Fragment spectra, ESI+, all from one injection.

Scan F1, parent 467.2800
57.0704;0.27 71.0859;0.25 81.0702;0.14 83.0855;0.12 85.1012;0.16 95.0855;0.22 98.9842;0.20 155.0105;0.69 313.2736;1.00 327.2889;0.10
Fragments with one fitting formula: 95.0855 C7H11+, 85.1012 C6H13+, 83.0855 C6H11+, 81.0702 C6H9+, 71.0859 C5H11+, 57.0704 C4H9+. No formula scored well. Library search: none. Elutes at 6.4 min.

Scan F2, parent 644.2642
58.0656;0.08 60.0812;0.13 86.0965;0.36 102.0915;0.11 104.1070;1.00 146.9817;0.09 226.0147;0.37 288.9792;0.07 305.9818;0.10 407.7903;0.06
Fragments with one fitting formula: 104.1070 C5H14NO+, 102.0915 C5H12NO+, 86.0965 C5H12N+, 60.0812 C3H10N+, 58.0656 C3H8N+. Often a marker: 104.1070 (choline), 86.0965 (leucine or isoleucine immonium); isomers are possible. No formula scored well. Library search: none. Elutes at 6.3 min.

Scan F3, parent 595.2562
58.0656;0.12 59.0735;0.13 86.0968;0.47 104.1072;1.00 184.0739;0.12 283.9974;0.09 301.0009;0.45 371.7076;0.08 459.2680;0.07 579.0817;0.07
Fragments with one fitting formula: 104.1072 C5H14NO+, 86.0968 C5H12N+, 58.0656 C3H8N+. Often a marker: 104.1072 (choline); isomers are possible. No formula scored well. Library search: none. Elutes at 6.5 min.

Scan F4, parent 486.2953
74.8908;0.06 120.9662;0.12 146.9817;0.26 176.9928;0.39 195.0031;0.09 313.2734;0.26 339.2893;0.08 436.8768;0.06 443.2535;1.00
Likely the lipid LPE O-18:2 (C23H46NO6P, [M+Na]+). Elutes at 6.4 min.
Annotated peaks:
146.9817 C2H5NaO4P+
176.9928 C3H7NaO5P+
195.0031 C3H9NaO6P+
313.2734 C19H37O3+
339.2893 C21H39O3+
443.2535 C21H41NaO6P+

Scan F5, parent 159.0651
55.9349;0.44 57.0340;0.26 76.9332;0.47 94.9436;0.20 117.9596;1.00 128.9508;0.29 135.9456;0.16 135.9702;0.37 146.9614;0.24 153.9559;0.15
C7H11O4+; most likely C7H10O4 as [M+H]+. No structure assigned. Much of the strong signal is not assigned to this ion. Elutes at 6.5 min.

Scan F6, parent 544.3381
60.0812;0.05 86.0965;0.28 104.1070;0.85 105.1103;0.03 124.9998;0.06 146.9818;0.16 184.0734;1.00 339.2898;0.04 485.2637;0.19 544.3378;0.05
A weak lead: LPC 20:4, C28H50NO7P, [M+H]+. Elutes at 6.6 min.
Annotated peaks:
60.0812 C3H10N+
86.0965 C5H12N+
104.1070 C5H14NO+
124.9998 C2H6O4P+
184.0734 C5H15NO4P+
544.3378 precursor

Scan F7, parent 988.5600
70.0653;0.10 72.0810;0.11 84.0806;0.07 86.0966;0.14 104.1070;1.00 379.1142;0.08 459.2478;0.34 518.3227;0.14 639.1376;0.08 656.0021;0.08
Fragments with one fitting formula: 104.1070 C5H14NO+, 86.0966 C5H12N+, 84.0806 C5H10N+, 72.0810 C4H10N+, 70.0653 C4H8N+. Often a marker: 104.1070 (choline); isomers are possible. No formula scored well. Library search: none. Elutes at 6.6 min.

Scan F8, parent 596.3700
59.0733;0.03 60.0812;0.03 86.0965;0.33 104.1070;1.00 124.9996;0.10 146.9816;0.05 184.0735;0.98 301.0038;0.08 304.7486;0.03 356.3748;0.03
A weak lead: LPC 24:6, C32H54NO7P, [M+H]+. Elutes at 6.3 min.
Annotated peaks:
86.0965 C5H12N+
104.1070 C5H14NO+
124.9996 C2H6O4P+
184.0735 C5H15NO4P+

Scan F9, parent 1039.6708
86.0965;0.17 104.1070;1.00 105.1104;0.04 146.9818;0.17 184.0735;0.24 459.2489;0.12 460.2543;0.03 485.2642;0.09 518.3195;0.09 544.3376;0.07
Likely the lipid LPC 18:2 (C26H50NO7P, [2M+H]+). This ion alone may not settle the call. Elutes at 6.5 min.
Annotated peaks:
86.0965 C5H12N+
104.1070 C5H14NO+
184.0735 C5H15NO4P+
459.2489 C25H35N2O6+

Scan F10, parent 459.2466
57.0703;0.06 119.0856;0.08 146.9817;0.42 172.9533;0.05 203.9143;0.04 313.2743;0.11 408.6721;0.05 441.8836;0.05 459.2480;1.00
Tentative composition C21H41NaO7P+. This scan alone may not settle the call. Elutes at 6.6 min.
Annotated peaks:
57.0703 C4H9+
119.0856 C9H11+
146.9817 C2H5NaO4P+
313.2743 C19H37O3+
459.2480 precursor

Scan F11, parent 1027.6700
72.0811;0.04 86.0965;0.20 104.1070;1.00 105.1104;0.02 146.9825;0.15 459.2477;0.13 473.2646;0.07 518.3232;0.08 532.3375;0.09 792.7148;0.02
Fragments with one fitting formula: 104.1070 C5H14NO+, 86.0965 C5H12N+. Often a marker: 104.1070 (choline); isomers are possible. No formula scored well. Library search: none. Elutes at 6.4 min.

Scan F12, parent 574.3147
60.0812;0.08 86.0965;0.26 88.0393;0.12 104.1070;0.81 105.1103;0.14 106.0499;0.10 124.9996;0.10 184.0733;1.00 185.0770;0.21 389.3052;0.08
Likely the lipid LPS 22:4 (C28H48NO9P, [M+H]+). Elutes at 6.4 min.
Annotated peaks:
60.0812 C3H10N+
86.0965 C5H12N+
88.0393 C3H6NO2+
104.1070 C5H14NO+
106.0499 C3H8NO3+
124.9996 C2H6O4P+
184.0733 C5H15NO4P+
389.3052 C25H41O3+

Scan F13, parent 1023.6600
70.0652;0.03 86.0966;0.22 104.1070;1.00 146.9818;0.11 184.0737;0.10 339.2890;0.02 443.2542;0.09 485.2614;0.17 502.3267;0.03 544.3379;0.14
Fragments with one fitting formula: 104.1070 C5H14NO+, 86.0966 C5H12N+. Often a marker: 104.1070 (choline); isomers are possible. No formula scored well. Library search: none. Elutes at 6.3 min.

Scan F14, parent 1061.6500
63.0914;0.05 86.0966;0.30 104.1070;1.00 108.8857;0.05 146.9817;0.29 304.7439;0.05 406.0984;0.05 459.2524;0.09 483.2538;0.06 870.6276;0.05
Likely the lipid LPC 18:2 (C26H50NO7P, [2M+Na]+). This ion alone may not settle the call. Elutes at 6.5 min.
Annotated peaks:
86.0966 C5H12N+
104.1070 C5H14NO+
146.9817 C2H5NaO4P+

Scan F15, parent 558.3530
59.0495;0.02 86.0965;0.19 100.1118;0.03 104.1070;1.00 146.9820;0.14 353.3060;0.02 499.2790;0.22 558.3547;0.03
A weak lead: LPC 19:1, C27H54NO7P, [M+Na]+. Elutes at 6.5 min.
Annotated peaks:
86.0965 C5H12N+
104.1070 C5H14NO+
146.9820 C2H5NaO4P+
499.2790 C24H45NaO7P+
558.3547 precursor

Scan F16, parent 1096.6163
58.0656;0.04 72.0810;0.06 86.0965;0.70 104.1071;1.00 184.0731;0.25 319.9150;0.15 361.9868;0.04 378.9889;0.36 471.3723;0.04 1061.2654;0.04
Fragments with one fitting formula: 104.1071 C5H14NO+, 86.0965 C5H12N+, 72.0810 C4H10N+. Often a marker: 104.1071 (choline); isomers are possible. No formula scored well. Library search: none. Elutes at 6.3 min.

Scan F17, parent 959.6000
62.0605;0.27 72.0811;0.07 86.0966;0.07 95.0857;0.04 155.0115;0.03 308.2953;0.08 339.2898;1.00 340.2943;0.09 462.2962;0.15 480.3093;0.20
Fragments with one fitting formula: 86.0966 C5H12N+, 72.0811 C4H10N+, 62.0605 C2H8NO+. No formula scored well. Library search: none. Elutes at 6.2 min.

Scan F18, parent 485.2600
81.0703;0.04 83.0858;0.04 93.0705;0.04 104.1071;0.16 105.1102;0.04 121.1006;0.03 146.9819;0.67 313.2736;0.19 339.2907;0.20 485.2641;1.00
Fragments with one fitting formula: 104.1071 C5H14NO+, 93.0705 C7H9+, 83.0858 C6H11+, 81.0703 C6H9+. Often a marker: 104.1071 (choline); isomers are possible. No formula scored well. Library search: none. Elutes at 6.3 min.

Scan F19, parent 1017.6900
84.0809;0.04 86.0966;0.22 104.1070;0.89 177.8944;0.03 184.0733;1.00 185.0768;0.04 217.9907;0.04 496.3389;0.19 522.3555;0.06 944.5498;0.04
Fragments with one fitting formula: 104.1070 C5H14NO+, 86.0966 C5H12N+. Often a marker: 104.1070 (choline); isomers are possible. No formula scored well. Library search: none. Elutes at 6.5 min.

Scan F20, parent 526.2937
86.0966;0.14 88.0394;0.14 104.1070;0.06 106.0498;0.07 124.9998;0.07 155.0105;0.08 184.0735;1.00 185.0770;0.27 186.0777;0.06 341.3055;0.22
Tentative composition C27H45NO7P+. Class: Glycerophospholipids. Elutes at 6.6 min.
Annotated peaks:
86.0966 C5H12N+
88.0394 C3H6NO2+
104.1070 C5H14NO+
106.0498 C3H8NO3+
124.9998 C2H6O4P+
155.0105 C3H8O5P+
184.0735 C5H15NO4P+
341.3055 C21H41O3+

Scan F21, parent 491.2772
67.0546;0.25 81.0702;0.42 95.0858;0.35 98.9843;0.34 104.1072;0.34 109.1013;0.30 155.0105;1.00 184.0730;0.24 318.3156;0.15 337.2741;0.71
Tentative composition C24H44O8P+. This ion alone may not settle the call. Elutes at 6.6 min.
Annotated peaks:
67.0546 C5H7+
81.0702 C6H9+
95.0858 C7H11+
98.9843 H4O4P+
109.1013 C8H13+
155.0105 C3H8O5P+
184.0730 C9H12O4+•
337.2741 C21H37O3+

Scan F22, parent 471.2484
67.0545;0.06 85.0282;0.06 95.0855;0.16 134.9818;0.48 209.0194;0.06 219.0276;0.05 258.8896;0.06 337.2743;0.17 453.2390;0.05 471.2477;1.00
[M+Na]+ of C22H41O7P; a weak lead is CCCCCC=CCC=CCCCCCCCC(=O)OCC(O)COP(=O)(O)OC or something close to it. Elutes at 6.5 min.
Candidates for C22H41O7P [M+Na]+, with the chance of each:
CCCCCC=CCC=CCCCCCCCC(=O)OCC(O)COP(=O)(O)OC: 0.52
CCCCCC=CCC=CCCCCCCCC(=O)OC(CO)COP(=O)(O)OC (in silico): 0.06
something else: 0.42
Annotated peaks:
67.0545 C5H7+
85.0282 C4H5O2+
95.0855 C7H11+
134.9818 CH5NaO4P+
209.0194 C4H11NaO6P+
337.2743 C21H37O3+
453.2390 C22H39NaO6P+
471.2477 precursor

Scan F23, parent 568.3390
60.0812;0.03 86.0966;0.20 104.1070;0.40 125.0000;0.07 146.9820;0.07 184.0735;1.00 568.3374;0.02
A weak lead: LPC 22:6, C30H50NO7P, [M+H]+. Elutes at 6.3 min.
Annotated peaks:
86.0966 C5H12N+
104.1070 C5H14NO+
125.0000 C2H6O4P+
184.0735 C5H15NO4P+
568.3374 precursor

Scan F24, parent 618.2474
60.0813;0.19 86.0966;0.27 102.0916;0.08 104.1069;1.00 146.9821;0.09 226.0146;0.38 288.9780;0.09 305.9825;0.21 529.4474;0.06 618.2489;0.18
Fragments with one fitting formula: 104.1069 C5H14NO+, 102.0916 C5H12NO+, 86.0966 C5H12N+, 60.0813 C3H10N+. Often a marker: 104.1069 (choline), 86.0966 (leucine or isoleucine immonium); isomers are possible. No formula scored well. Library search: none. Elutes at 6.5 min.

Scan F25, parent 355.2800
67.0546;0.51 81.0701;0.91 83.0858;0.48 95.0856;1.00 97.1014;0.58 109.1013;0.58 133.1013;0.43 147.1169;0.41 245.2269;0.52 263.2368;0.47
Fragments with one fitting formula: 147.1169 C11H15+, 133.1013 C10H13+, 109.1013 C8H13+, 97.1014 C7H13+, 95.0856 C7H11+, 83.0858 C6H11+, 81.0701 C6H9+, 67.0546 C5H7+. No formula scored well. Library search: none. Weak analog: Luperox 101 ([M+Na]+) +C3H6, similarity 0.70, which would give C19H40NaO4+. Elutes at 6.3 min.

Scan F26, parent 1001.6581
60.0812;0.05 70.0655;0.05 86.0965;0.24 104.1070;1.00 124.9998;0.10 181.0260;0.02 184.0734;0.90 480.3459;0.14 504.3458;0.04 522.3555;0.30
Fragments with one fitting formula: 104.1070 C5H14NO+, 86.0965 C5H12N+. Often a marker: 104.1070 (choline); isomers are possible. No formula scored well. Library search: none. Elutes at 6.3 min.

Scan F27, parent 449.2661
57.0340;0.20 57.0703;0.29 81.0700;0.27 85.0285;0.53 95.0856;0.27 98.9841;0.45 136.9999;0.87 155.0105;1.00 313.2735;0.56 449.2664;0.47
Tentative composition C22H42O7P+. This ion alone may not settle the call. Elutes at 6.3 min.
Annotated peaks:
57.0340 C3H5O+
57.0703 C4H9+
81.0700 C6H9+
85.0285 C4H5O2+
95.0856 C7H11+
98.9841 H4O4P+
136.9999 C3H6O4P+
155.0105 C3H8O5P+
313.2735 C19H37O3+
449.2664 precursor

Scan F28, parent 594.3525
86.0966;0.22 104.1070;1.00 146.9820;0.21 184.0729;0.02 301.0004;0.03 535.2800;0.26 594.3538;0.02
A weak lead: LPC 22:4, C30H54NO7P, [M+Na]+. Elutes at 6.4 min.
Annotated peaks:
86.0966 C5H12N+
104.1070 C5H14NO+
146.9820 C2H5NaO4P+
535.2800 C27H45NaO7P+
594.3538 precursor

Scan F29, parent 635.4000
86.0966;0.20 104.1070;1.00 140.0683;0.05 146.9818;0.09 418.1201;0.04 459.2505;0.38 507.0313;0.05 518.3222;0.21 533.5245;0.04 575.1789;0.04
Fragments with one fitting formula: 104.1070 C5H14NO+, 86.0966 C5H12N+. Often a marker: 104.1070 (choline), 86.0966 (leucine or isoleucine immonium); isomers are possible. No formula scored well. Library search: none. Elutes at 6.4 min.

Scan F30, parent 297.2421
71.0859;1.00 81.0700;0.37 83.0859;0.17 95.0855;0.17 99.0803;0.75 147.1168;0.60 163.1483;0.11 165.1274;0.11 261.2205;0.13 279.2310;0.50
A weak lead: FA 18:2;O, C18H32O3, [M+H]+. Elutes at 6.6 min.
Annotated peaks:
71.0859 C5H11+
81.0700 C6H9+
83.0859 C6H11+
95.0855 C7H11+
99.0803 C6H11O+
147.1168 C11H15+
163.1483 C12H19+
165.1274 C11H17O+
261.2205 C18H29O+
279.2310 C18H31O2+

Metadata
Organism or sample type: Mus musculus
Acquired on: Q Exactive
Material: duodenum
Method: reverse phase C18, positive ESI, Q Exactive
Extract: methanol-water (1:1)
Data set: ABX 3D Mouse Plates 1-16
